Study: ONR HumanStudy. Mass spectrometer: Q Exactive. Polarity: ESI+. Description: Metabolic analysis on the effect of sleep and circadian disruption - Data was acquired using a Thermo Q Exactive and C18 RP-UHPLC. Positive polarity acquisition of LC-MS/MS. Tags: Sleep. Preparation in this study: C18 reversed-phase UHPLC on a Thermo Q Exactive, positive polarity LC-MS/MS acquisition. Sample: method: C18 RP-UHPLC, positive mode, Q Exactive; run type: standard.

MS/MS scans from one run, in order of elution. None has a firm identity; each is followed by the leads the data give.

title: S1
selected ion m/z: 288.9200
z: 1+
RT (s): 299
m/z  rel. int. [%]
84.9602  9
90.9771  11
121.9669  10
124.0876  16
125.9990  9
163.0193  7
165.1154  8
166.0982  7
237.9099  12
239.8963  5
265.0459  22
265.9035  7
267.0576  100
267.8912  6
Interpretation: Reads as inorganic or metal-containing ion. Estimated probability 0.80.

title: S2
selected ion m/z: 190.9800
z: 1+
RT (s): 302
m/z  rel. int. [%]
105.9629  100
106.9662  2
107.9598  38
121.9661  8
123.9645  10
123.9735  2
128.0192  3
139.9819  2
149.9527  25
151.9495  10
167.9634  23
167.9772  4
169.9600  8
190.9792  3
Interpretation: Reads as inorganic or metal-containing ion. Estimated probability 0.80.

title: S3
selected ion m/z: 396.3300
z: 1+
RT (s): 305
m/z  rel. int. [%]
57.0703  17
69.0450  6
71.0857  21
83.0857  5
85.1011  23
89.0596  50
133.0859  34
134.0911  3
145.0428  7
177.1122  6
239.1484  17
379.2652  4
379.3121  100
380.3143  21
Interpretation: Composition C20H46NO6+; not identified further. Estimated probability 1.00.
Assigned peaks: m/z 57.0703 C4H9+; m/z 71.0857 C5H11+; m/z 83.0857 C6H11+; m/z 85.1011 C6H13+; m/z 89.0596 C4H9O2+; m/z 133.0859 C6H13O3+; m/z 177.1122 C8H17O4+; m/z 239.1484 C10H23O6+ loss of C10H23N

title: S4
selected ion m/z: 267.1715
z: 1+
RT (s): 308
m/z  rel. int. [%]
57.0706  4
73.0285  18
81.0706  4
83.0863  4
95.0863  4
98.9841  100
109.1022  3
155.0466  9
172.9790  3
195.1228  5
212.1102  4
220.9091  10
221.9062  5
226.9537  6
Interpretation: Ranked ion formulas (unconfirmed): C12H28O4P+ (43% of fragment height).

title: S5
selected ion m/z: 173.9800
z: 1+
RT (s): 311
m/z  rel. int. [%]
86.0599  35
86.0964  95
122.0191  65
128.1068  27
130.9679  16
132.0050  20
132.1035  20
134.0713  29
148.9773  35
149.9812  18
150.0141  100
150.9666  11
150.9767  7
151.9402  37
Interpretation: Not annotated.

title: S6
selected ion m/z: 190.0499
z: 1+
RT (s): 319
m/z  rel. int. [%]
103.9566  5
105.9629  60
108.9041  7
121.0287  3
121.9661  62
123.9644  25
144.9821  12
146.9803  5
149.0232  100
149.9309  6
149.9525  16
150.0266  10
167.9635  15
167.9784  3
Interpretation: Ion formula probably C10H8NO3+. Much of the strong signal is not assigned to this ion.

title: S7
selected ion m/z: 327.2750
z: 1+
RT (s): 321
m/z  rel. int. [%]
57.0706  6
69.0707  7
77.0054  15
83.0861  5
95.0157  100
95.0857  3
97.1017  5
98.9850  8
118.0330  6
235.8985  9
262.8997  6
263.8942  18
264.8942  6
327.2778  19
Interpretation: Unassigned.

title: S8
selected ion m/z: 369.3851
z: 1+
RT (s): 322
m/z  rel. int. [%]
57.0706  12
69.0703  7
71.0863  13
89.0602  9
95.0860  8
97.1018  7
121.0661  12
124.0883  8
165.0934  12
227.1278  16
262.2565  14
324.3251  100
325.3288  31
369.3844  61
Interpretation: [M+H]+ of C23H48N2O; a weak lead is Stearamidopropyl dimethylamine, CCCCCCCCCCCCCCCCCC(=O)NCCCN(C)C or something close to it. Estimated probability 0.59.
Assigned peaks: m/z 57.0706 C4H9+; m/z 69.0703 C5H9+; m/z 71.0863 C5H11+; m/z 95.0860 C7H11+; m/z 97.1018 C7H13+; m/z 324.3251 C21H42NO+ loss of C2H7N; m/z 369.3844 C23H49N2O+ precursor
Possible structures for C23H48N2O [M+H]+ (probability): Stearamidopropyl dimethylamine, CCCCCCCCCCCCCCCCCC(=O)NCCCN(C)C (0.59); N-[3-(dimethylamino)propyl]-16-methylheptadecanamide, CC(C)CCCCCCCCCCCCCCC(=O)NCCCN(C)C (0.11); not listed (0.30)

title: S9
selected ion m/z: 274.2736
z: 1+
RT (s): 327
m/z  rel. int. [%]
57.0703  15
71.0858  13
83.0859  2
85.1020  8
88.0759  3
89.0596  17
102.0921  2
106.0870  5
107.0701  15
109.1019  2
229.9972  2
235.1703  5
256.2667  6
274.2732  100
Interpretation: Likely formula C16H35NO2 ([M+H]+, ion C16H36NO2+). Estimated probability 0.89.
Assigned peaks: m/z 57.0703 C4H9+; m/z 71.0858 C5H11+; m/z 83.0859 C6H11+ loss of C10H25NO2; m/z 85.1020 C6H13+ loss of C10H23NO2; m/z 88.0759 C4H10NO+ loss of C12H26O; m/z 102.0921 C5H12NO+ loss of C11H24O; m/z 106.0870 C4H12NO2+ loss of C12H24; m/z 109.1019 C8H13+ loss of C8H23NO2; m/z 274.2732 C16H36NO2+ precursor

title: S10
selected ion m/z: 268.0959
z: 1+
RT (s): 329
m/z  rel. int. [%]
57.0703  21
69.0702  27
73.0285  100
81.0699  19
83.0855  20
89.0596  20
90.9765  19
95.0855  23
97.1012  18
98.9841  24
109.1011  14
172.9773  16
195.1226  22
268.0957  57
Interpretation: Ion formula probably C16H14NO3+. The call may need more than this one scan.

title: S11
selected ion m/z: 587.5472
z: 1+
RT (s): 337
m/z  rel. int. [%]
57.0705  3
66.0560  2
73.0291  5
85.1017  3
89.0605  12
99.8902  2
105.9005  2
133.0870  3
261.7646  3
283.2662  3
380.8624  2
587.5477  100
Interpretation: [M+Na]+ of C36H72N2O2; a weak lead is N-[2-(hexadecanoylamino)ethyl]octadecanamide, CCCCCCCCCCCCCCCCCC(=O)NCCNC(=O)CCCCCCCCCCCCCCC or something close to it. Another ion of the same compound would help confirm this. Estimated probability 0.51.
Assigned peaks: m/z 57.0705 C4H9+; m/z 73.0291 C3H5O2+; m/z 85.1017 C6H13+; m/z 587.5477 C36H72N2NaO2+ precursor

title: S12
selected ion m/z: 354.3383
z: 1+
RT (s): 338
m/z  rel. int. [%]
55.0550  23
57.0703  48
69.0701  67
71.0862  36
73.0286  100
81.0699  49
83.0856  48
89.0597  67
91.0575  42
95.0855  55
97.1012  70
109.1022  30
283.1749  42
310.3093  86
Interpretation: Unassigned.

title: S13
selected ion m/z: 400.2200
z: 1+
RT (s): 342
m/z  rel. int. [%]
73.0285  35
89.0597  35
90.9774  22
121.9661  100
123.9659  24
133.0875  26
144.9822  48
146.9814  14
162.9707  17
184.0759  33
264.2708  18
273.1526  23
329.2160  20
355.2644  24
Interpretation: No annotation.

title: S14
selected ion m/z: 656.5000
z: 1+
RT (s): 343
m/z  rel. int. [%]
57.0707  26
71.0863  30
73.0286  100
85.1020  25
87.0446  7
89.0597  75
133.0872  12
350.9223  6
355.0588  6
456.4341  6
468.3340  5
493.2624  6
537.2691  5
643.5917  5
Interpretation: Unknown.

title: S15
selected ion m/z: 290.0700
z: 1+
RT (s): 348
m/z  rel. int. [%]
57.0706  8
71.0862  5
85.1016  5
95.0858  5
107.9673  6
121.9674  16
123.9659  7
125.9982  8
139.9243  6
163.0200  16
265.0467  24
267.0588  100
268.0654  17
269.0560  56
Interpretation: Unassigned.
